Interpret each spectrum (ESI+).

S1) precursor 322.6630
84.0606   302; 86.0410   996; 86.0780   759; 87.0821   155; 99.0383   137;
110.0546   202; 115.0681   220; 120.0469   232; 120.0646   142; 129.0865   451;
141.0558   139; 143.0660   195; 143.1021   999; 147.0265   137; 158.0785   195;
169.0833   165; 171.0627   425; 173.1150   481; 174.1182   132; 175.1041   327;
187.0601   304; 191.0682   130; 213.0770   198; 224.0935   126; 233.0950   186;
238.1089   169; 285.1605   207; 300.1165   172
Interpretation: Small ions: 120.0646 C4H10NO3+. RT 80 s.

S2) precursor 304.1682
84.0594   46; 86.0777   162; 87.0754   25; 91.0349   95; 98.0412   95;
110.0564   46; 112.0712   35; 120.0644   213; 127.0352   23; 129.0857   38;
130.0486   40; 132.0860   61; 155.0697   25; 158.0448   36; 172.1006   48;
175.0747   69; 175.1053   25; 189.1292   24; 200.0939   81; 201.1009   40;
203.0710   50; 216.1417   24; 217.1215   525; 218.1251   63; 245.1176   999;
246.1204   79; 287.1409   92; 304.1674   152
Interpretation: Tentative formulas, best first: C14H27NO4P+ (score 0.24, explains 45%). RT 111 s.

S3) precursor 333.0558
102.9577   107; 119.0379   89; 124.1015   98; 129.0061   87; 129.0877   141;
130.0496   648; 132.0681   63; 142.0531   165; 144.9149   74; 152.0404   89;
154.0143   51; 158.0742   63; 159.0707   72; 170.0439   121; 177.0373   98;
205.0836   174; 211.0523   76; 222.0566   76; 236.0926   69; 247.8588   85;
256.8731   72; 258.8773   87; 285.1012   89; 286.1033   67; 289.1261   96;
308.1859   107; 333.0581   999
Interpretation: Small ions: 154.0143 C6H4NO4+, 130.0496 C5H8NO3+. RT 202 s.

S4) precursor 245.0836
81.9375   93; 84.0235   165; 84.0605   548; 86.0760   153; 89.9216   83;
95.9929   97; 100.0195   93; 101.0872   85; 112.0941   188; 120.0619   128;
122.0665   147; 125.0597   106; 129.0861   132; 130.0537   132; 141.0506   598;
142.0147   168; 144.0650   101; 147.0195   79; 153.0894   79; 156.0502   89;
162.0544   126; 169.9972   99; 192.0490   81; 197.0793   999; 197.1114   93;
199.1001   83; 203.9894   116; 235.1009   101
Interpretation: Losses from the precursor: CH4S to 197.0793. RT 135 s.

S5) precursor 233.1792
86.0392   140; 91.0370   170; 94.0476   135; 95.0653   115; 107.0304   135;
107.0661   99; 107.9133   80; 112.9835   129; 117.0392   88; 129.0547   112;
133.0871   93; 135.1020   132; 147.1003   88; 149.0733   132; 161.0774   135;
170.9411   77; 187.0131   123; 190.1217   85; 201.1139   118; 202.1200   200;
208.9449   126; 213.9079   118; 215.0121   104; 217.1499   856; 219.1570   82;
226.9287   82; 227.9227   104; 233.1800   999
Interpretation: No annotation. RT 235 s.

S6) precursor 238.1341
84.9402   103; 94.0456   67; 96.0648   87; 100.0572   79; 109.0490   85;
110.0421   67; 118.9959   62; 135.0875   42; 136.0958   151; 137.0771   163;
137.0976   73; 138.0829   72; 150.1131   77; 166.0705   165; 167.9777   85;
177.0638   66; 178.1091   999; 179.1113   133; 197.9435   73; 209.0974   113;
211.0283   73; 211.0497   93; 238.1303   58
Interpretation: No confident match or formula. RT 258 s.

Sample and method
Instrument: maXis
Time: 72 h anaerobic incubation
Strain: Peptoniphilus lacrimalis DNF00528
Medium: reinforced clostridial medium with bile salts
Run type: medium control
Method: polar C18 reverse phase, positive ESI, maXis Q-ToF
Extract: methanol
Data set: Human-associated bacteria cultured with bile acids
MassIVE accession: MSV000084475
